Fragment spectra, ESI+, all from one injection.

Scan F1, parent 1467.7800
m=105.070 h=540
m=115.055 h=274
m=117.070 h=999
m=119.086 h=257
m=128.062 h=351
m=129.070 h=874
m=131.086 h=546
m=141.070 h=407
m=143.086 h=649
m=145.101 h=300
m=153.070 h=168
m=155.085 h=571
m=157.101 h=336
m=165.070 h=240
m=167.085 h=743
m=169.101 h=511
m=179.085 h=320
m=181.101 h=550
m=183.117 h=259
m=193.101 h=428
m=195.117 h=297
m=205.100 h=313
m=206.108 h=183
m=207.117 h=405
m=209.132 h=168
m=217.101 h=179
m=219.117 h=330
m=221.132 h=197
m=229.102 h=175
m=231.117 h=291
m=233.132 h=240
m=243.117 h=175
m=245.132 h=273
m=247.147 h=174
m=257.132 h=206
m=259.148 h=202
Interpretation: Small ions: 169.101 C13H13+, 157.101 C12H13+, 155.085 C12H11+, 145.101 C11H13+, 143.086 C11H11+, 141.070 C11H9+, 131.086 C10H11+, 129.070 C10H9+, 119.086 C9H11+, 117.070 C9H9+, 115.055 C9H7+, 105.070 C8H9+. Retention 7.6 min.

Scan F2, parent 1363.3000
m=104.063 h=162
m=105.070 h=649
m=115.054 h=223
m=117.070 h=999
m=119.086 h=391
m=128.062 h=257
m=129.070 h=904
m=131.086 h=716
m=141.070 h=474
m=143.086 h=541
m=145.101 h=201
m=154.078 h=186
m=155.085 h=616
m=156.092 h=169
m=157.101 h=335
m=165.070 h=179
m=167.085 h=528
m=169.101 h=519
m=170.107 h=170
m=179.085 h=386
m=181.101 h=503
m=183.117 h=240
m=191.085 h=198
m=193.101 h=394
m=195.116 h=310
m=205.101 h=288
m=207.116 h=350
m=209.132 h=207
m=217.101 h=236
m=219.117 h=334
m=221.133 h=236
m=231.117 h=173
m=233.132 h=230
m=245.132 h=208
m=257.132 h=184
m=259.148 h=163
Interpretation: Small ions: 169.101 C13H13+, 157.101 C12H13+, 155.085 C12H11+, 145.101 C11H13+, 143.086 C11H11+, 141.070 C11H9+, 131.086 C10H11+, 129.070 C10H9+, 119.086 C9H11+, 117.070 C9H9+, 115.054 C9H7+, 105.070 C8H9+. Retention 7.6 min.

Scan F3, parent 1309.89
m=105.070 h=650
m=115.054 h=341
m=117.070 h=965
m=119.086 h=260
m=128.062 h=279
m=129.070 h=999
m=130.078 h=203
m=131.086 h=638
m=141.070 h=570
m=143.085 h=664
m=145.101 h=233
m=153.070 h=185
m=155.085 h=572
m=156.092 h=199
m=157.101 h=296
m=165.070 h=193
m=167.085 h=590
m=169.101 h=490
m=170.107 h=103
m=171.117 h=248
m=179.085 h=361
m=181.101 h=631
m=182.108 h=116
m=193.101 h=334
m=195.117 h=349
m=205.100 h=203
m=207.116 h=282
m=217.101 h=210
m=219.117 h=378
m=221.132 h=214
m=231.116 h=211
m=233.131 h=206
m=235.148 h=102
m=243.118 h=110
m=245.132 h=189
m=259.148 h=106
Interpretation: Small ions: 171.117 C13H15+, 169.101 C13H13+, 165.070 C13H9+, 157.101 C12H13+, 155.085 C12H11+, 145.101 C11H13+, 143.085 C11H11+, 141.070 C11H9+, 131.086 C10H11+, 129.070 C10H9+, 119.086 C9H11+, 117.070 C9H9+, 115.054 C9H7+, 105.070 C8H9+. Retention 7.7 min.

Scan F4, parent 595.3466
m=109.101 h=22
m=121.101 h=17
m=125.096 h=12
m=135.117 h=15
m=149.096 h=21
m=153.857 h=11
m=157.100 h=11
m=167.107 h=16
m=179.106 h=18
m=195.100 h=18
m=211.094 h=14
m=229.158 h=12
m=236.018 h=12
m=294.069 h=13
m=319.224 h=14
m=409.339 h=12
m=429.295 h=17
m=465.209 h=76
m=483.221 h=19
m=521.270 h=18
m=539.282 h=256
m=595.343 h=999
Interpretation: Small ions: 167.107 C10H15O2+, 149.096 C10H13O+, 135.117 C10H15+, 109.101 C8H13+. Retention 7.4 min.

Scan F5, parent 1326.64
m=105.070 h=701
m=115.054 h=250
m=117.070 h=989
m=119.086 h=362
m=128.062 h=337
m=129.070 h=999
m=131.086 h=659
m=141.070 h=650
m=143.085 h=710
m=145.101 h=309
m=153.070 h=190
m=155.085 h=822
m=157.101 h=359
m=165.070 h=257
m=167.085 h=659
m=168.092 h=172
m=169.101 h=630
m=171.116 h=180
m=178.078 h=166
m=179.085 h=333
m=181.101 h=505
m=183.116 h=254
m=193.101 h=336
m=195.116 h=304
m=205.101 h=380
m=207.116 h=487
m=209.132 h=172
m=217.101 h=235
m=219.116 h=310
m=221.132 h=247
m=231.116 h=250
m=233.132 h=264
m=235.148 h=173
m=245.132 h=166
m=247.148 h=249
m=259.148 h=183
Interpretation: Small ions: 171.116 C13H15+, 169.101 C13H13+, 157.101 C12H13+, 155.085 C12H11+, 145.101 C11H13+, 143.085 C11H11+, 141.070 C11H9+, 131.086 C10H11+, 129.070 C10H9+, 119.086 C9H11+, 117.070 C9H9+, 115.054 C9H7+, 105.070 C8H9+. Retention 7.6 min.

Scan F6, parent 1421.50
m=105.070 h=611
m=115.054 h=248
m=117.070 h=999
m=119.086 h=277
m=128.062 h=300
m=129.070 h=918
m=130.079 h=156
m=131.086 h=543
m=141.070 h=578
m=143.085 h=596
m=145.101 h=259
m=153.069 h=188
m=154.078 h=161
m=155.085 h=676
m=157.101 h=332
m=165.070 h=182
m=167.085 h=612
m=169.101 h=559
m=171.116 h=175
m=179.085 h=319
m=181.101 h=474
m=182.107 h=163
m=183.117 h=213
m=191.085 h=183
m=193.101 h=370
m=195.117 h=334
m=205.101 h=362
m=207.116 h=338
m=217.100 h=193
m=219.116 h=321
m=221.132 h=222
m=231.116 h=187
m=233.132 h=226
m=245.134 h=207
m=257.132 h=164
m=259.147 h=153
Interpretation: Small ions: 171.116 C13H15+, 169.101 C13H13+, 157.101 C12H13+, 155.085 C12H11+, 145.101 C11H13+, 143.085 C11H11+, 141.070 C11H9+, 131.086 C10H11+, 129.070 C10H9+, 119.086 C9H11+, 117.070 C9H9+, 115.054 C9H7+, 105.070 C8H9+. Retention 7.7 min.

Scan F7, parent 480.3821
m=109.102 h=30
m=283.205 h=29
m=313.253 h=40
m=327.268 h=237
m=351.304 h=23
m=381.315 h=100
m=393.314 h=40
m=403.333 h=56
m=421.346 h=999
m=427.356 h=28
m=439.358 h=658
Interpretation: Unassigned. Retention 7.5 min.

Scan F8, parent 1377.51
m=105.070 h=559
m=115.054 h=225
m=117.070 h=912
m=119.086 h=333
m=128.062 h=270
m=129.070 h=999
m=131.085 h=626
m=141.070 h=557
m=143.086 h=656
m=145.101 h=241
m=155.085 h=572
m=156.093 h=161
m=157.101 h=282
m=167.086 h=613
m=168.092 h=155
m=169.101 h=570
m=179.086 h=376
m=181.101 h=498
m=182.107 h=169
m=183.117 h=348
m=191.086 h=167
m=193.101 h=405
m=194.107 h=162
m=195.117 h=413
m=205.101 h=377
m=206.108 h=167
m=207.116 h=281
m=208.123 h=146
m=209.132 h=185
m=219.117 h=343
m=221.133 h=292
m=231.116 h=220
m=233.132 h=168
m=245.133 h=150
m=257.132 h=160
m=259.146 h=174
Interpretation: Small ions: 169.101 C13H13+, 157.101 C12H13+, 155.085 C12H11+, 145.101 C11H13+, 143.086 C11H11+, 141.070 C11H9+, 131.085 C10H11+, 129.070 C10H9+, 119.086 C9H11+, 117.070 C9H9+, 115.054 C9H7+, 105.070 C8H9+. Retention 7.6 min.

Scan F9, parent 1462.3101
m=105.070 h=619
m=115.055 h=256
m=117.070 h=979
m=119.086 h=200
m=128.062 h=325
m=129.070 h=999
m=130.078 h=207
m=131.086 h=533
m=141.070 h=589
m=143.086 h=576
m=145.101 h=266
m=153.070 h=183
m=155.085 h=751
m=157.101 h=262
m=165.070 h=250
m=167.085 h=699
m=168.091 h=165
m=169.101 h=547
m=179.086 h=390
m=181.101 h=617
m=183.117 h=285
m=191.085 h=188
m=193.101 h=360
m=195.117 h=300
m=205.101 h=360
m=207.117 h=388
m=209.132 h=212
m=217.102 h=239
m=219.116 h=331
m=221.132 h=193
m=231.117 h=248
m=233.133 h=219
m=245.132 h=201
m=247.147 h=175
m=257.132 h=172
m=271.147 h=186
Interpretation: Small ions: 169.101 C13H13+, 157.101 C12H13+, 155.085 C12H11+, 145.101 C11H13+, 143.086 C11H11+, 141.070 C11H9+, 131.086 C10H11+, 129.070 C10H9+, 119.086 C9H11+, 117.070 C9H9+, 115.055 C9H7+, 105.070 C8H9+. Retention 7.6 min.

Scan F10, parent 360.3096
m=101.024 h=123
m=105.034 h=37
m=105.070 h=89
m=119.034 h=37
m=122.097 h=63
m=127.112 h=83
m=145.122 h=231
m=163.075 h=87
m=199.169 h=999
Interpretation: Small ions: 145.122 C8H17O2+, 127.112 C8H15O+, 122.097 C8H12N+, 105.070 C8H9+, 101.024 C4H5O3+. Retention 7.3 min.

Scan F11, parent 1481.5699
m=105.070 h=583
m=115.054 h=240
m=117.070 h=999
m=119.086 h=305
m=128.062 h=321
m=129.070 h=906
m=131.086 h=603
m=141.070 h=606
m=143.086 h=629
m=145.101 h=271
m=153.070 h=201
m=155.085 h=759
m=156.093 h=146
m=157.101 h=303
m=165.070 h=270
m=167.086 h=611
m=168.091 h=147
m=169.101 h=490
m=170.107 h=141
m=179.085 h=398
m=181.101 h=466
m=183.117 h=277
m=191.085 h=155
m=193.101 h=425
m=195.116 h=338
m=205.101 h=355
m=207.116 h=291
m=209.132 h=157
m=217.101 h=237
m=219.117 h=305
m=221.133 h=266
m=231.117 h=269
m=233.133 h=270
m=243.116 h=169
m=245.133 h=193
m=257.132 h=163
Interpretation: Small ions: 169.101 C13H13+, 157.101 C12H13+, 155.085 C12H11+, 145.101 C11H13+, 143.086 C11H11+, 141.070 C11H9+, 131.086 C10H11+, 129.070 C10H9+, 119.086 C9H11+, 117.070 C9H9+, 115.054 C9H7+, 105.070 C8H9+. Retention 7.6 min.

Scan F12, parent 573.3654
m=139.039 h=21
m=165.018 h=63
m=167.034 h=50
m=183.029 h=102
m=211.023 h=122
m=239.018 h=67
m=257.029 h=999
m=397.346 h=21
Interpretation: No confident match or formula. Retention 7.3 min.

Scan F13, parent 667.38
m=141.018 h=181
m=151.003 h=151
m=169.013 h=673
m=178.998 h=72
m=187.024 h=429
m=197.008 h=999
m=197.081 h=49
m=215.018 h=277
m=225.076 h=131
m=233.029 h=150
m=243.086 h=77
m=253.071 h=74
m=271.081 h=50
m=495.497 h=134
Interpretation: Unknown. Retention 7.4 min.

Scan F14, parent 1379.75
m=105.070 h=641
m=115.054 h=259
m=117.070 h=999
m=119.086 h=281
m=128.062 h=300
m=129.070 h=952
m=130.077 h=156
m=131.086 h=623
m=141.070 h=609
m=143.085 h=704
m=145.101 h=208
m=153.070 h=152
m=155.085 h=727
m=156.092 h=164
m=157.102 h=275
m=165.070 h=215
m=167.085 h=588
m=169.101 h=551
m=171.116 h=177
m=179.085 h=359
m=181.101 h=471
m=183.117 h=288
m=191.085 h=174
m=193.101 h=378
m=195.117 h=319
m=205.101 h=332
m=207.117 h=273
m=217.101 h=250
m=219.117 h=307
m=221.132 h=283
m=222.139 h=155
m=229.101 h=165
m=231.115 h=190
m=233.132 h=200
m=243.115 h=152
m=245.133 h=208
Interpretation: Small ions: 171.116 C13H15+, 169.101 C13H13+, 157.102 C12H13+, 155.085 C12H11+, 145.101 C11H13+, 143.085 C11H11+, 141.070 C11H9+, 131.086 C10H11+, 129.070 C10H9+, 119.086 C9H11+, 117.070 C9H9+, 115.054 C9H7+, 105.070 C8H9+. Retention 7.6 min.

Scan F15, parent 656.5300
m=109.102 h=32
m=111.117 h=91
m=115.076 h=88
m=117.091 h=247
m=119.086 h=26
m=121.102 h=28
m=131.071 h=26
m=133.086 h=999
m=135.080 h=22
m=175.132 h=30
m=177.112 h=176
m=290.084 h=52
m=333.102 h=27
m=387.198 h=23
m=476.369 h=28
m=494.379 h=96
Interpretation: Small ions: 133.086 C6H13O3+, 117.091 C6H13O2+, 115.076 C6H11O2+, 111.117 C8H15+. Often a marker: 133.086 (polyethylene glycol unit); isomers are possible. Retention 7.2 min.

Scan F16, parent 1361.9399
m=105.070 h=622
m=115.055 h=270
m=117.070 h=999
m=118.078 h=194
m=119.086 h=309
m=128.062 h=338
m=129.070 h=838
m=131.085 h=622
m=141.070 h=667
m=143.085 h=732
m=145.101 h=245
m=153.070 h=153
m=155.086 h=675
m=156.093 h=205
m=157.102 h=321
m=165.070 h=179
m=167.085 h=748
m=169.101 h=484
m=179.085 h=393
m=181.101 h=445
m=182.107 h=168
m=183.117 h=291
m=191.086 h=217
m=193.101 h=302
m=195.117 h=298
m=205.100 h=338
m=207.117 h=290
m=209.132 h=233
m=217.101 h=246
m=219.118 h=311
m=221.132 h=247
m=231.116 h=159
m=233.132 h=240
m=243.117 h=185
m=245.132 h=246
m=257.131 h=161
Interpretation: Small ions: 169.101 C13H13+, 157.102 C12H13+, 155.086 C12H11+, 145.101 C11H13+, 143.085 C11H11+, 141.070 C11H9+, 131.085 C10H11+, 129.070 C10H9+, 119.086 C9H11+, 117.070 C9H9+, 115.055 C9H7+, 105.070 C8H9+. Retention 7.6 min.

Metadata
Organisms in the study include: Homo sapiens, Felis catus
MS platform: qExactive
Extract: 70% methanol swab extract
Method: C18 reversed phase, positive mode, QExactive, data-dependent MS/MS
Dataset: Fermentation Festival Samples GNPS
